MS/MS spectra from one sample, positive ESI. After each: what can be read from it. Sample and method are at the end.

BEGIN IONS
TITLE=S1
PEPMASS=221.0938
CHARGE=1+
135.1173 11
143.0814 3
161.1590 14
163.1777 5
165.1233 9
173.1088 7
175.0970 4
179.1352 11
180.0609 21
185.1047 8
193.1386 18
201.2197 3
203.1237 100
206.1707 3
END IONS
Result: The ion is C16H13O+. This scan alone may not settle the call. Much of the strong signal is not assigned to this ion. Retention 8.0 min.

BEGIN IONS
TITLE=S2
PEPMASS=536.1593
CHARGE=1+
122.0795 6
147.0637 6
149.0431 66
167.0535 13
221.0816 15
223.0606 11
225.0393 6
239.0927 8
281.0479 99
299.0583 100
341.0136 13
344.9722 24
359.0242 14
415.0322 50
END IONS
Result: Fragments with one fitting formula: 149.0431 C5H9O5+, 147.0637 C6H11O4+, 122.0795 C4H12NO3+. No confident formula. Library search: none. Retention 8.6 min.

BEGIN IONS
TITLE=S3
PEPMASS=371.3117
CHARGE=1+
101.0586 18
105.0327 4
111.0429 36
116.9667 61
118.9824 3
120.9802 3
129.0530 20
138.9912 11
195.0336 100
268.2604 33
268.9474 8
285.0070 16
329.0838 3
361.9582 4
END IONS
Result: The ion is C22H43O4+. Much of the strong signal is not assigned to this ion. Retention 9.0 min.

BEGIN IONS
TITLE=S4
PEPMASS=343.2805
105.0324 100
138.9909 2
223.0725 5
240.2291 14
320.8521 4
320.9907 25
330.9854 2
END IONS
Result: Formula candidates: C20H39O4+ (score 0.09, explains 36%). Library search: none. Retention 8.7 min.

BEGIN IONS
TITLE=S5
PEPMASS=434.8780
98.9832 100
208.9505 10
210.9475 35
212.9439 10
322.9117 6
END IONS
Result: Reads as inorganic or metal-containing ion. (p = 0.80). Retention 8.4 min.

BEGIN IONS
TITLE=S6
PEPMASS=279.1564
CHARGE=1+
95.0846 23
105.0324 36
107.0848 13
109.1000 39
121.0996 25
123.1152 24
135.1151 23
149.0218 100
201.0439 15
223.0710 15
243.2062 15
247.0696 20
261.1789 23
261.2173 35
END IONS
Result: Tentatively Dibutyl phthalate, CCCCOC(=O)c1ccccc1C(=O)OCCCC or a related isomer (C16H22O4, [M+H]+). Likely class: Benzene and substituted derivatives. (p = 0.56). Retention 8.3 min.
Fragment ions: 95.0846: C7H11+; 105.0324: C7H5O+; 107.0848: C8H11+; 109.1000: C8H13+; 121.0996: C9H13+; 123.1152: C9H15+; 135.1151: C10H15+; 149.0218: C8H5O3+
Ranked candidates for C16H22O4 [M+H]+: Dibutyl phthalate, CCCCOC(=O)c1ccccc1C(=O)OCCCC (0.10); Octyl hydrogen phthalate, CCCCCCCCOC(=O)c1ccccc1C(=O)O (0.04); other (0.86)

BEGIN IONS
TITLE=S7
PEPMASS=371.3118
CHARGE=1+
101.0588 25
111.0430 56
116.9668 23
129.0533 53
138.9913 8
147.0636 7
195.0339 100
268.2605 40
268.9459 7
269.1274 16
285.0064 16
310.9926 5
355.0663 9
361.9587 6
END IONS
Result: The ion is C22H43O4+. Retention 7.8 min.

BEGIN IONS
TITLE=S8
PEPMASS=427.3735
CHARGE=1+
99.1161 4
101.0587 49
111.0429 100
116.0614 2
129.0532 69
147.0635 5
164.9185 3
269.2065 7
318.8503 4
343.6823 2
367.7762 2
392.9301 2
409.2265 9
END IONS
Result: Likely formula C26H50O4 ([M+H]+, ion C26H51O4+). Likely class: Fatty Acyls. (p = 0.99). Retention 8.9 min.
Fragment ions: 99.1161: C7H15+; 101.0587: C5H9O2+; 111.0429: C6H7O2+; 129.0532: C6H9O3+; 147.0635: C6H11O4+
Ranked candidates for C26H50O4 [M+H]+: bis(8-methylnonyl) hexanedioate, CC(C)CCCCCCCOC(=O)CCCCC(=O)OCCCCCCCC(C)C (0.21); didecyl hexanedioate, CCCCCCCCCCOC(=O)CCCCC(=O)OCCCCCCCCCC (0.08); bis(5-methyl-2-propan-2-ylhexyl) hexanedioate, CC(C)CCC(COC(=O)CCCCC(=O)OCC(CCC(C)C)C(C)C)C(C)C (0.03); other (0.68)

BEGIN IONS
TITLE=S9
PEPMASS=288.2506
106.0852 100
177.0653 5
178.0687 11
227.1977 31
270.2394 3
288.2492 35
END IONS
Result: Likely Lauryl diethanolamide, CCCCCCCCCCCC(=O)N(CCO)CCO or a close isomer (C16H33NO3, [M+H]+). Likely class: Fatty Acyls. (p = 0.83). Retention 8.1 min.
Fragment ions: 106.0852: C4H12NO2+; 227.1977: C14H27O2+; 288.2492: precursor
Ranked candidates for C16H33NO3 [M+H]+: Lauryl diethanolamide, CCCCCCCCCCCC(=O)N(CCO)CCO (0.43); other (0.57)

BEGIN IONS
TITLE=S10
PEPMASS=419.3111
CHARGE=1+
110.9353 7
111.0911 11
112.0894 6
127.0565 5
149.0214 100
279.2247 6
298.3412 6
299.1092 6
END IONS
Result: Fragments with one fitting formula: 149.0214 C8H5O3+. Possible markers: 149.0214 (phthalate). Formula candidates: C26H43O4+ (score 0.32, explains 36%). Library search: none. Retention 8.9 min.

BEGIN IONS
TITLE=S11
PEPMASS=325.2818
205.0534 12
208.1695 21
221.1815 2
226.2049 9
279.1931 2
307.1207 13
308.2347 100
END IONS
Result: Tentative composition C19H37N2O2+. Much of the strong signal is not assigned to this ion. Retention 8.3 min.

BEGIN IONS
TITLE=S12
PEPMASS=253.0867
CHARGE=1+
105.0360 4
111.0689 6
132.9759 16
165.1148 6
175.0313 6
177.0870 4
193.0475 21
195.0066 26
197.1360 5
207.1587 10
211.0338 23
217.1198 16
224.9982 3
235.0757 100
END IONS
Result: Neutral losses: H2O to 235.0757. Formula candidates: C13H17O3S+ (score 0.24, explains 20%). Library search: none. Retention 8.4 min.

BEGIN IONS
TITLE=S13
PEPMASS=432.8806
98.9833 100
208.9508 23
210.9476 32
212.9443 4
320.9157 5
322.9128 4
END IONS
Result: Reads as inorganic or metal-containing ion. (p = 0.80). Retention 8.8 min.

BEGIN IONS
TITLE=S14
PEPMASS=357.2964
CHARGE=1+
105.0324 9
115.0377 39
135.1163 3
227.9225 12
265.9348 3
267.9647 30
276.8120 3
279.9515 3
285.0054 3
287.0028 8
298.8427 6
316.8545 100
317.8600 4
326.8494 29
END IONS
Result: Tentative composition C21H41O4+. Much of the strong signal is not assigned to this ion. Retention 8.8 min.

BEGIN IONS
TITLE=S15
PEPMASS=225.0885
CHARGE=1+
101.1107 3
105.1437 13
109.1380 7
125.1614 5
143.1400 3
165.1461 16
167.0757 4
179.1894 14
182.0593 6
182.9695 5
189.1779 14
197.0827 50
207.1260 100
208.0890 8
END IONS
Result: The ion is C15H13O2+. This scan alone may not settle the call. Much of the strong signal is not assigned to this ion. Retention 8.9 min.

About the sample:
Species: Homo sapiens
MS platform: LTQ Orbitrap Velos
Treatment: pandemic H1N1 influenza virus (Cal04)
Method: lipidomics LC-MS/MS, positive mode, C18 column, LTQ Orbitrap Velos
Time: 12 h
Material: cultured lung cells, lipid extract
Strain: Calu-3
Extract: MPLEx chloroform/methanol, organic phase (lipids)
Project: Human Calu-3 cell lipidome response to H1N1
